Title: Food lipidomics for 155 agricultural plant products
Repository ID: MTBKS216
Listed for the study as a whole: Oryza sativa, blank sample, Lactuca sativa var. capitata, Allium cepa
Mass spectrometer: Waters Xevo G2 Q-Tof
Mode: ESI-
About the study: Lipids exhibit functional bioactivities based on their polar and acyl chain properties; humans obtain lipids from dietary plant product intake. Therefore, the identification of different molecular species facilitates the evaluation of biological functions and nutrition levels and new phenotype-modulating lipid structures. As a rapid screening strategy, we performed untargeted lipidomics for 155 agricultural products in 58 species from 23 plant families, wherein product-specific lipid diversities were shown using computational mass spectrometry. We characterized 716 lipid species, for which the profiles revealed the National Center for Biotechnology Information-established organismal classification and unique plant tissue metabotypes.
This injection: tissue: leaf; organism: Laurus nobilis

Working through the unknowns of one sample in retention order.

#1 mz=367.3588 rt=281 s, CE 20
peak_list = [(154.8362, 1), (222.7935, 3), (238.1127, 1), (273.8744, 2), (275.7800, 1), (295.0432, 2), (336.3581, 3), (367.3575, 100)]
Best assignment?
The ion is C24H47O2-. This scan alone may not settle the call.

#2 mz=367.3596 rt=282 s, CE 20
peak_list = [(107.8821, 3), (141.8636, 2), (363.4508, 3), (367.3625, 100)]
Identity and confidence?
The ion is C24H47O2-. This scan alone may not settle the call.

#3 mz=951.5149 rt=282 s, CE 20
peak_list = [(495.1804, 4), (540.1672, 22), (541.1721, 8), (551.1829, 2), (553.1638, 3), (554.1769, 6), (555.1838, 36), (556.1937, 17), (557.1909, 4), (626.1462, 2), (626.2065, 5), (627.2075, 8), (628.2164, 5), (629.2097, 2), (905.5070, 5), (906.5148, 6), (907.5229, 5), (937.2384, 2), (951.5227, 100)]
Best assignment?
Losses from the precursor: CO2 to 907.5229, CH2O2 to 905.5070.

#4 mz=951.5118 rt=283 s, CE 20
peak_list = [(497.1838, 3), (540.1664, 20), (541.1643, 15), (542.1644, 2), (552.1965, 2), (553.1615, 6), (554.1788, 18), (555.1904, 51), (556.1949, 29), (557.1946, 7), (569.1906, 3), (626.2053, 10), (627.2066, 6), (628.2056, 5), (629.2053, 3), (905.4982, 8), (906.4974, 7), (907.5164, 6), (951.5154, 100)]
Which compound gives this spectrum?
Losses from the precursor: CO2 to 907.5164, CH3NO to 906.4974.

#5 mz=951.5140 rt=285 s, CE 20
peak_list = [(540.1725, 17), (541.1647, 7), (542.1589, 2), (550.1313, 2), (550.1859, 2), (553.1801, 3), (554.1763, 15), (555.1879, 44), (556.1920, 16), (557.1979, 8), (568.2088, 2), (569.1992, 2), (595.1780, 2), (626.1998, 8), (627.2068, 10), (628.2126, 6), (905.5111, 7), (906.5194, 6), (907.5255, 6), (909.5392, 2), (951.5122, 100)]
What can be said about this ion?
Losses from the precursor: CO2 to 907.5255, CH2O2 to 905.5111.

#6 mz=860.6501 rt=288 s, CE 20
peak_list = [(101.0274, 31), (119.0329, 23), (179.0586, 32), (180.9584, 23), (309.3268, 20), (410.3651, 63, "C25H48NO3-"), (761.5643, 100), (814.6289, 45), (814.7045, 21), (815.6369, 24), (815.7050, 34)]
Best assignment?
The ion is C47H90NO12-. Class: Sphingolipids. This scan alone may not settle the call.

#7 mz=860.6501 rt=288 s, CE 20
peak_list = [(101.0282, 100), (311.2934, 30, "C20H39O2-"), (410.3649, 66, "C25H48NO3-"), (479.3811, 59), (700.4911, 48), (814.6349, 67, "C46H88NO10- loss of CH2O2"), (816.6241, 33, "C45H86NO11- loss of C2H4O")]
Annotation?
Tentative composition C47H90NO12-.

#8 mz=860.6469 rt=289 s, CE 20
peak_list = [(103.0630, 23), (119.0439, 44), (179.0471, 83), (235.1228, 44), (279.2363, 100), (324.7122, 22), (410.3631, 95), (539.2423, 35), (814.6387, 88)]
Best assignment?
The ion is C47H90NO12-. This scan alone may not settle the call. Much of the strong signal is not assigned to this ion.

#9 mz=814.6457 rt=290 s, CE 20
peak_list = [(101.0251, 14, "C4H5O3-"), (113.0251, 6, "C5H5O3-"), (119.0377, 6), (143.0338, 7, "C6H7O4-"), (149.0420, 4), (179.0565, 14, "C6H11O6-"), (309.3162, 8, "C21H41O-"), (309.3402, 7), (354.3349, 4, "C22H44NO2-"), (399.4479, 3), (410.3648, 80, "C25H48NO3-"), (411.3636, 16, "C29H47O-"), (412.3678, 4), (618.5501, 4, "C39H72NO4- loss of C7H16O6"), (652.5926, 7, "C40H78NO5- loss of C6H10O5"), (814.6451, 100, "precursor")]
Which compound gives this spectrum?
A weak lead: HexCer 40:1;O4, C46H89NO10, [M-H]-.

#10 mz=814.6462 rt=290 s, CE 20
peak_list = [(101.0147, 5), (101.0235, 15, "C4H5O3-"), (113.0223, 10), (119.0373, 11), (131.0316, 4), (143.0323, 5), (179.0559, 22, "C6H11O6-"), (253.2097, 13), (309.3159, 14, "C21H41O-"), (309.3413, 5), (339.3304, 5, "C22H43O2-"), (355.3368, 5, "C26H43-"), (356.3270, 6), (399.3694, 5), (410.3601, 92, "C25H48NO3-"), (411.3656, 18), (412.3751, 7, "C25H50NO3-"), (561.3771, 6), (652.5909, 11, "C40H78NO5- loss of C6H10O5"), (653.5961, 5), (814.6381, 100, "precursor")]
Identity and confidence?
A weak lead: HexCer 40:1;O4, C46H89NO10, [M-H]-.

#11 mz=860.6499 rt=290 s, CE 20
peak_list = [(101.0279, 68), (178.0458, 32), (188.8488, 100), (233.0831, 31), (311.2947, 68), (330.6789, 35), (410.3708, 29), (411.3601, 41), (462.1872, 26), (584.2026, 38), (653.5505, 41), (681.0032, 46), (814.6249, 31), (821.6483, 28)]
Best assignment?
Tentative composition C47H90NO12-. This scan alone may not settle the call. Much of the strong signal is not assigned to this ion.

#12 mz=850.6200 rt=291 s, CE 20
peak_list = [(161.0430, 10), (179.0518, 4, "C13H7O-"), (179.0624, 4, "C11H12Cl-"), (255.2500, 11), (310.3274, 6), (355.3199, 4, "C22H43O3-"), (380.3433, 8), (410.3304, 7, "C24H44NO4-"), (410.3673, 66, "C25H48NO3-"), (411.3782, 39, "C27H52Cl-"), (635.5984, 4, "C41H79O4-"), (814.4374, 4), (814.6462, 100, "C46H88NO10- loss of HCl"), (815.6372, 40), (816.6567, 11), (850.6155, 62, "precursor")]
What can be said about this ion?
Likely formula C46H89NO10 ([M+Cl]-, ion C46H89ClNO10-).

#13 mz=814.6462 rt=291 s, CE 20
peak_list = [(101.0220, 23), (113.0232, 6, "C5H5O3-"), (119.0322, 4), (143.0340, 7, "C6H7O4-"), (339.3263, 5, "C22H43O2-"), (355.3266, 13), (356.3321, 5), (410.3652, 100, "C25H48NO3-"), (411.3461, 5, "C25H47O4-"), (411.3665, 5), (652.5920, 11, "C40H78NO5- loss of C6H10O5"), (814.6412, 100, "precursor")]
What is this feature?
A weak lead: HexCer 40:1;O4, C46H89NO10, [M-H]-.

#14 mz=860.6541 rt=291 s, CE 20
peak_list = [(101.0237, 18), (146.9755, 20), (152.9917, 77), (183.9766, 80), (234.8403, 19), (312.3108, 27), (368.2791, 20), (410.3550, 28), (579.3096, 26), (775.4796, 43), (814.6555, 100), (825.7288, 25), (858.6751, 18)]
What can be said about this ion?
The ion is C47H90NO12-. This scan alone may not settle the call.

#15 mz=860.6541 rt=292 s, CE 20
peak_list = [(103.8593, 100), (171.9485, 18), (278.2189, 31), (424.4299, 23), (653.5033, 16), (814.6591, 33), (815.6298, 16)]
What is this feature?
The ion is C47H90NO12-. This scan alone may not settle the call. Much of the strong signal is not assigned to this ion.

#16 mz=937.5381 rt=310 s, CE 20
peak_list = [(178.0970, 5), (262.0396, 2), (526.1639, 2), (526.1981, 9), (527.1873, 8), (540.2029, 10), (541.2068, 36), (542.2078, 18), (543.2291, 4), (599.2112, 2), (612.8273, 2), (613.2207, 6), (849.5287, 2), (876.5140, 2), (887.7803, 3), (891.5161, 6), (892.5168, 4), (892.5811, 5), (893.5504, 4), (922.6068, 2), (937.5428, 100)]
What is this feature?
Losses from the precursor: CO2 to 893.5504, CH3NO to 892.5168.

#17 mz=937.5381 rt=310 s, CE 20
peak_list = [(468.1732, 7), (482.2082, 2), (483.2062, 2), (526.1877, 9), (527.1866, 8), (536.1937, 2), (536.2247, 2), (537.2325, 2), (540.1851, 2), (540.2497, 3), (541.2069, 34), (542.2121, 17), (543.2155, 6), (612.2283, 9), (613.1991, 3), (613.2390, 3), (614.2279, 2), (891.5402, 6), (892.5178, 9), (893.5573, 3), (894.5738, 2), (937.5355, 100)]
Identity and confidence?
Losses from the precursor: CH3NO to 892.5178, CH2O2 to 891.5402.

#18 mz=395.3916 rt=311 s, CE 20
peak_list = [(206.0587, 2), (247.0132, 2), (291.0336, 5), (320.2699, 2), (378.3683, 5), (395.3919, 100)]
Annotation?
The ion is C26H51O2-. This scan alone may not settle the call.

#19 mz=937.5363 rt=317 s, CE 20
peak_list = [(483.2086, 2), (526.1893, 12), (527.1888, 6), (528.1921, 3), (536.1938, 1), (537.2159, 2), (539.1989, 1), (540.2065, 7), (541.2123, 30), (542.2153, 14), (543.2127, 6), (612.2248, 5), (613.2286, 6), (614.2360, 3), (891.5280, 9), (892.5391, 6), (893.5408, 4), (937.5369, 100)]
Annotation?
Losses from the precursor: CO2 to 893.5408, CH2O2 to 891.5280.
